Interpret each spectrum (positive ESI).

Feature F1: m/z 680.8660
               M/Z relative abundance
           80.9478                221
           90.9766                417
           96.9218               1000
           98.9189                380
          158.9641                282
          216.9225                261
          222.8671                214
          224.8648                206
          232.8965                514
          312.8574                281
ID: Likely inorganic or metal-containing ion. (p = 0.80). Eluted at 0.6 min.

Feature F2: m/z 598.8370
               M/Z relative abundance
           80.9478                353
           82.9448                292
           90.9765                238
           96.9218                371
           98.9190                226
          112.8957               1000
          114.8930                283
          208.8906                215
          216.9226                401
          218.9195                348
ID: Likely inorganic or metal-containing ion. (p = 0.80). Eluted at 0.6 min.

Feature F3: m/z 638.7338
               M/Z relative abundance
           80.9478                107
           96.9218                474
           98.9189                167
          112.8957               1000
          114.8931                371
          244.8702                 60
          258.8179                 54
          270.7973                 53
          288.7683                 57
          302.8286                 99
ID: Likely inorganic or metal-containing ion. (p = 0.80). Eluted at 0.6 min.

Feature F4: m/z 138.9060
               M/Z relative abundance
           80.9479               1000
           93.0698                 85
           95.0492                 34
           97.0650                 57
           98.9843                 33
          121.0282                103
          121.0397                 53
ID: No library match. No confident formula. Eluted at 0.6 min.

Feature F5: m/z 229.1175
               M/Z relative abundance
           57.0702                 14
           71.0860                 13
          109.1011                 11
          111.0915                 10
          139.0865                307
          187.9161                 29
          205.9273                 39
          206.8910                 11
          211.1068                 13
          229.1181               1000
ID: Assigned ions: 139.0865 C7H11N2O+, 57.0702 C4H9+. Tentative composition C10H17N2O4+. (p = 0.78). Eluted at 0.6 min.
Chance of each structure for C10H16N2O4 [M+H]+: CCc1ncc(C2OC(CO)C(O)C2O)[nH]1 (in silico), p=11%; CCc1cnc(C2OC(CO)C(O)C2O)[nH]1 (in silico), p=4%; CC1=CN(C2CC(O)C(CO)O2)C(=O)NC1, p=3%; none of these, p=82%

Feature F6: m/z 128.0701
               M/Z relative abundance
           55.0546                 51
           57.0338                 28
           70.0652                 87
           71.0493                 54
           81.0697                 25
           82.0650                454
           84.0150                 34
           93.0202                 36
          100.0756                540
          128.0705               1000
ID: Composition C6H10NO2+; not identified further. A better scan would help confirm this. (p = 0.98). Eluted at 0.7 min.

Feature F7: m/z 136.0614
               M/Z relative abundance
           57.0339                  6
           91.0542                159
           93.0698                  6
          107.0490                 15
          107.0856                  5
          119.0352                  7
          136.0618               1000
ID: Composition C5H6N5+; not identified further. A better scan would help confirm this. Eluted at 0.7 min.

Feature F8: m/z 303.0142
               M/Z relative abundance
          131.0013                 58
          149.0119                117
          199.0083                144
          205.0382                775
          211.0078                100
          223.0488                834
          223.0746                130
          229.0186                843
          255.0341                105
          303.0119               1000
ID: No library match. No confident formula. Neutral losses: HPO3 to 223.0488, H3PO4 to 205.0382. Eluted at 0.9 min.

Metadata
Organism or sample type: Elephas maximus
Acquired on: Q Exactive
Extract: 50% methanol
Material: feces
Method: LC-MS/MS, Q Exactive, DDA
Project: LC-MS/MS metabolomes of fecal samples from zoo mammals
